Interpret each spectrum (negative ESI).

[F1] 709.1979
85.0294,12.8 C4H5O2-;93.0346,13.3 C6H5O-;133.0296,31.7 C8H5O2-;135.0452,15.6 C8H7O2-;161.0246,6.9 C9H5O3-;173.0452,6.0 C7H9O5-;177.0191,11.6 C9H5O4-;179.0350,9.0 C9H7O4-;180.0425,8.0;191.0561,100.0 C7H11O6-;195.0662,11.5 C10H11O4-;351.0720,19.5;517.1347,14.0;709.1968,27.9 C32H37O18- precursor
Result: Likely formula C32H38O18 ([M-H]-, ion C32H37O18-). Confidence 0.78. Collision energy 27.5.

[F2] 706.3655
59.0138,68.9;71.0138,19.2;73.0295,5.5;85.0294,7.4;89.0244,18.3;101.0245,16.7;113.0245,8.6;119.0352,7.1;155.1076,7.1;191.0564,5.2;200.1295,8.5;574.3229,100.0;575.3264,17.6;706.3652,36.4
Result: Fragments with one fitting formula: 119.0352 C4H7O4-, 113.0245 C5H5O3-, 101.0245 C4H5O3-, 89.0244 C3H5O3-, 85.0294 C4H5O2-, 73.0295 C3H5O2-, 71.0138 C3H3O2-, 59.0138 C2H3O2-. Formula: undetermined. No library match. Collision energy 27.5.

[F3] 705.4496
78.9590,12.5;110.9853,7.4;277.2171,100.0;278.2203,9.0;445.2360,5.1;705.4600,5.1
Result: [M-H]- of C40H67O8P; probably CCC=CCC=CCC=CCCCCCCCC(=O)OCC(COP(=O)(O)OC)OC(=O)CCCCCCCC=CCC=CCC=CCC or a near isomer. Collision energy 27.5.

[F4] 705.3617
61.9881,6.8;78.9590,99.6 O3P-;96.9696,7.2 H2O4P-;110.9850,5.6 CH4O4P-;152.9958,100.0 C3H6O5P-;171.0066,13.1 C3H8O6P-;197.1182,63.0 C11H17O3-;241.1079,34.0 C12H17O5-;277.2170,68.7;278.2198,6.7;377.0999,8.0;451.1375,12.7 C18H28O11P-;469.1478,40.0;705.3602,87.5 C34H58O13P- precursor
Result: Best ion formula, uncertain: C34H58O13P-. Confidence 0.51. Collision energy 27.5.

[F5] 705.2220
59.0137,3.7;79.9574,3.3;96.9600,16.0 HO4S-;132.0581,25.0 C9H8O-•;164.0478,21.9 C9H8O3-•;187.1128,76.4 C13H15O-;188.1156,5.5;231.1024,100.0 C14H15O3-;232.1061,6.9;311.0594,84.7;311.0930,3.7;312.0627,7.1
Result: Best ion formula, uncertain: C34H41O14S-. Confidence 0.51. Collision energy 27.5.

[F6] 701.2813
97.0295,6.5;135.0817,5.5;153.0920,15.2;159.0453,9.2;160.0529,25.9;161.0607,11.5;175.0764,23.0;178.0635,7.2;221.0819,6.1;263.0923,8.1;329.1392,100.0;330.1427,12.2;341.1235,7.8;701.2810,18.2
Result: Likely formula C36H46O14 ([M-H]-, ion C36H45O14-). Collision energy 27.5.

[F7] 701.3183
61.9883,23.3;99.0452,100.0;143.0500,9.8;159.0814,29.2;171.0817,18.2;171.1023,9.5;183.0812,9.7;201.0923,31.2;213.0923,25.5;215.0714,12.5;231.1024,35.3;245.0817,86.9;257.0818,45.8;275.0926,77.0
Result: Fragments with one fitting formula: 171.0817 C12H11O-, 99.0452 C5H7O2-. Formula: undetermined. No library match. Collision energy 27.5.

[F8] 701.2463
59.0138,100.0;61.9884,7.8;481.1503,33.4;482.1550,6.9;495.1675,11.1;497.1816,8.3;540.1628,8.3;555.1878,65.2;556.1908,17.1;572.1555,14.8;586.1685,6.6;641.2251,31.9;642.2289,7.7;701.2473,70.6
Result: Candidate ion formulas, none certain: C35H40F2N2O9P- (100% of fragment height). The first would be C35H41F2N2O9P as [M-H]-. Assuming C35H40F2N2O9P-: fragments: 641.2251 C33H36F2N2O7P-, 497.1816 C27H28F2N2O3P-, 481.1503 C26H24F2N2O3P-, 59.0138 C2H3O2-. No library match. Collision energy 27.5.

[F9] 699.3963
59.0138,3.6;61.9883,6.4;125.0973,6.6 C8H13O-;171.1026,100.0 C9H15O3-;172.1060,5.0;187.0977,3.9;197.1182,13.7 C11H17O3-;235.0824,3.7;253.0926,11.8;291.1963,15.9;309.2069,32.2;699.3948,6.0 C36H59O13- precursor
Result: Likely formula C36H60O13 ([M-H]-, ion C36H59O13-). Confidence 0.83. Collision energy 27.5.

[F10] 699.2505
59.0138,38.8 C2H3O2-;71.0138,38.0 C3H3O2-;89.0244,34.1 C3H5O3-;101.0244,18.0 C4H5O3-;113.0245,15.1 C5H5O3-;119.0351,13.4 C4H7O4-;149.0244,34.6 C8H5O3-;150.0323,49.1 C8H6O3-•;165.0556,48.2 C9H9O3-;179.0563,20.3 C6H11O6-;195.0662,20.4 C10H11O4-;327.1236,63.2;537.1976,100.0;538.2015,14.9
Result: Likely formula C32H44O17 ([M-H]-, ion C32H43O17-). Confidence 0.97. Collision energy 27.5.

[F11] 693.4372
59.0138,100.0 C2H3O2-;61.9883,11.0;409.2762,3.1
Result: Best ion formula, uncertain: C42H61O8-. Confidence 0.67. Collision energy 27.5.

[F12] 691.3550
59.0138,39.0 C2H3O2-;71.0138,30.7 C3H3O2-;89.0245,26.8 C3H5O3-;101.0244,20.8 C4H5O3-;113.0245,10.4 C5H5O3-;119.0349,8.6 C4H7O4-;125.0243,8.7 C6H5O3-;191.0559,9.9 C7H11O6-;235.0823,11.4 C9H15O7-;235.1700,38.7;275.2014,45.5;293.2122,100.0 C18H29O3-;397.1348,67.4;415.1455,45.4
Result: Best ion formula, uncertain: C33H55O15-. Confidence 0.80. Collision energy 27.5.

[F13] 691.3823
61.9883,6.7;69.9590,6.4;78.9590,44.4 O3P-;152.9958,64.3 C3H6O5P-;163.1123,6.7;209.1181,84.5 C12H17O3-;210.1219,8.1;227.1288,27.2 C12H19O4-;253.2173,22.4 C16H29O2-;363.1199,6.6;437.1594,6.5 C18H30O10P-;455.1681,100.0;456.1733,8.1;691.3823,66.2 C34H60O12P- precursor
Result: The ion is C34H60O12P-. Class: Glycerophospholipids. Confidence 0.99. Collision energy 27.5.

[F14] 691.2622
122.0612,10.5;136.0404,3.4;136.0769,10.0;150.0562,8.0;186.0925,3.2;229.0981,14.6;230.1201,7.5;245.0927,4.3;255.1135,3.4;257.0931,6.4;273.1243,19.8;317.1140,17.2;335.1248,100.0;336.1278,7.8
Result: Best ion formula, uncertain: C35H39N4O11-. Collision energy 27.5.

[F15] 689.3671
78.9590,33.2 O3P-;97.0297,7.0 C5H5O2-;152.9958,47.9 C3H6O5P-;163.1128,5.7 C11H15O-;181.1232,15.6 C11H17O2-;207.1025,42.9 C12H15O3-;225.1131,77.3 C12H17O4-;226.1168,5.5;253.2172,22.7 C16H29O2-;361.1057,6.5;435.1415,6.1;453.1531,100.0 C18H30O11P-;454.1566,9.7;689.3666,43.1 C34H58O12P- precursor
Result: Best ion formula, uncertain: C34H58O12P-. Collision energy 27.5.

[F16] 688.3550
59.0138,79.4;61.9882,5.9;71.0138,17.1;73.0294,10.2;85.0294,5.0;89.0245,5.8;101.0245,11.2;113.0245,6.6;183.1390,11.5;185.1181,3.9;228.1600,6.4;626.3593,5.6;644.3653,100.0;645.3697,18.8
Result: Losses from the precursor: CO2 to 644.3653. Fragments with one fitting formula: 113.0245 C5H5O3-, 101.0245 C4H5O3-, 89.0245 C3H5O3-, 73.0294 C3H5O2-, 71.0138 C3H3O2-, 59.0138 C2H3O2-. Formula: undetermined. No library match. Collision energy 27.5.

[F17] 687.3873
78.9590,34.5 O3P-;152.9958,42.2 C3H6O5P-;171.0065,5.2 C3H8O6P-;179.1432,5.0;195.1390,14.8 C12H19O2-;205.1232,9.0 C13H17O2-;223.1338,70.6 C13H19O3-;224.1376,4.8;253.2170,26.4;255.2325,12.9;281.2484,7.8;451.1736,100.0;452.1766,8.7;687.3877,34.3 C35H60O11P- precursor
Result: The ion is C35H60O11P-. Class: Glycerophospholipids. Confidence 0.95. Collision energy 27.5.

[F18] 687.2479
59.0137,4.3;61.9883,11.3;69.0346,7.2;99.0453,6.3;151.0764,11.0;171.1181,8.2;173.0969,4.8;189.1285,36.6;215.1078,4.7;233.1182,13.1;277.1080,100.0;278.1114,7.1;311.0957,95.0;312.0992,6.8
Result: Fragments with one fitting formula: 171.1181 C13H15-, 99.0453 C5H7O2-, 69.0346 C4H5O-. Formula: undetermined. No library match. Collision energy 27.5.

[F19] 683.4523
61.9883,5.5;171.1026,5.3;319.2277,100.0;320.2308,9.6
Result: Best ion formula, uncertain: C41H63O8-. Collision energy 27.5.

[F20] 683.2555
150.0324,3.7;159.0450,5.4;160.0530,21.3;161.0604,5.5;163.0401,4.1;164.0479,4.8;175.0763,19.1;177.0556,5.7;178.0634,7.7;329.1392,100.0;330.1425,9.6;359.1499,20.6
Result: The ion is C32H43O16-. Collision energy 27.5.

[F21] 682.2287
58.0298,6.9 C2H4NO-;74.0248,17.5 C2H4NO2-;86.0247,6.4 C3H4NO2-;99.0564,13.9 C4H7N2O-;128.0354,37.1 C5H6NO3-;143.0462,49.0 C5H7N2O3-;160.0073,12.9 C5H6NO3S-;177.0341,5.6 C5H9N2O3S-;179.0462,11.8 C8H7N2O3-;210.0885,10.7 C9H12N3O3-;254.0783,16.1 C10H12N3O5-;272.0887,29.8;288.0658,10.3 C15H12O6-•;306.0765,100.0 C10H16N3O6S-
Result: Likely formula C30H41N3O13S ([M-H]-, ion C30H40N3O13S-). Class: Carboxylic acids and derivatives. Confidence 0.73. Collision energy 27.5.

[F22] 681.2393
121.0294,3.3;136.0166,57.5 C7H4O3-•;151.0400,91.6 C8H7O3-;152.0436,3.7;161.0457,3.6;342.1106,4.6;357.1341,100.0;358.1375,10.7
Result: Likely formula C32H42O16 ([M-H]-, ion C32H41O16-). Class: Lignan glycosides. Confidence 0.99. Collision energy 27.5.
Possible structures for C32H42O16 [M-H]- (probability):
- Pinoresinol diglucoside, COc1cc(C2OCC3C(c4ccc(OC5OC(CO)C(O)C(O)C5O)c(OC)c4)OCC23)ccc1OC1OC(CO)C(O)C(O)C1O (0.20)
- COc1cc(C2OCC3C(c4ccc(OC5OC(CO)C(O)C(O)C5OC5OC(CO)C(O)C(O)C5O)c(OC)c4)OCC23)ccc1O (0.11)
- none of these (0.69)

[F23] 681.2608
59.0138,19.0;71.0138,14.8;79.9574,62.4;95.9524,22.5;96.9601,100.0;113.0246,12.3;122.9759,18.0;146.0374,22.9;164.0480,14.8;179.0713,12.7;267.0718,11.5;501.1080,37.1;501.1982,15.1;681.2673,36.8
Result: Losses from the precursor: C6H12O6 to 501.1982. Fragments with one fitting formula: 113.0246 C5H5O3-, 71.0138 C3H3O2-, 59.0138 C2H3O2-. Formula: undetermined. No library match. Collision energy 27.5.

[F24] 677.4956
81.0345,7.0 C5H5O-;83.0502,19.2 C5H7O-;125.0719,1.4 C6H9N2O-;207.1499,1.5;224.1768,2.8 C12H22N3O-;225.1606,12.8 C12H21N2O2-;309.2179,0.9;341.2913,1.1;367.2697,0.9;433.3176,1.3;450.3443,1.4;451.3285,6.1;659.4877,1.4 C36H63N6O5- (loss of H2O);677.4963,100.0 C36H65N6O6- precursor
Result: Best ion formula, uncertain: C36H65N6O6-. Confidence 0.81. Collision energy 27.5.

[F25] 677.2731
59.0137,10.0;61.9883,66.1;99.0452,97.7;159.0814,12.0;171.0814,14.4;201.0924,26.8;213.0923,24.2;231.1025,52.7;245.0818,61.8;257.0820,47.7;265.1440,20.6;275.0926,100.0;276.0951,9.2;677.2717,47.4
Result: Fragments with one fitting formula: 99.0452 C5H7O2-, 59.0137 C2H3O2-. Formula: undetermined. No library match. Collision energy 27.5.

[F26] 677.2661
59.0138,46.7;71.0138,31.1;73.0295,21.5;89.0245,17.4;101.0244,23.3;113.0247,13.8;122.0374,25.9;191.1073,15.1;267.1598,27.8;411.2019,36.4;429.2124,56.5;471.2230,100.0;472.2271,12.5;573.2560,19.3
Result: Likely formula C30H46O17 ([M-H]-, ion C30H45O17-). Collision energy 27.5.

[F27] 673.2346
59.0137,5.7 C2H3O2-;108.0218,46.1 C6H4O2-•;109.0299,10.4 C6H5O2-;139.1127,7.5 C9H15O-;152.0115,100.0 C7H4O4-•;153.0190,7.8 C7H5O4-;181.1232,4.2 C11H17O2-;183.1027,7.4 C10H15O3-;243.1233,4.5;429.1038,9.4 C18H21O12-;629.2404,5.0;673.2342,99.1 C30H41O17- precursor
Result: Likely formula C30H42O17 ([M-H]-, ion C30H41O17-). Confidence 0.82. Collision energy 27.5.

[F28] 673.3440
83.0502,4.5 C5H7O-;163.1127,3.5;209.1181,100.0 C12H17O3-;210.1214,5.4;227.1287,12.6 C12H19O4-;253.0928,5.2 C9H17O8-
Result: Likely the lipid MGDG 24:4;O4 (C33H54O14, [M-H]-). Confidence 0.75. Collision energy 27.5.

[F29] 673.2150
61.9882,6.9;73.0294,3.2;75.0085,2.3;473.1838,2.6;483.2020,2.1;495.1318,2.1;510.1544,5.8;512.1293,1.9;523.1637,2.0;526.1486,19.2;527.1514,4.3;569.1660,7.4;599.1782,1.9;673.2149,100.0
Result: Fragments with one fitting formula: 73.0294 C3H5O2-. Formula: undetermined. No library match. Collision energy 27.5.

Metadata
Species named by the depositors: Helianthus annuus
MS platform: Q Exactive
Study: Reference metabolome of Helianthus annuus, several tissues, redundant spectra removed
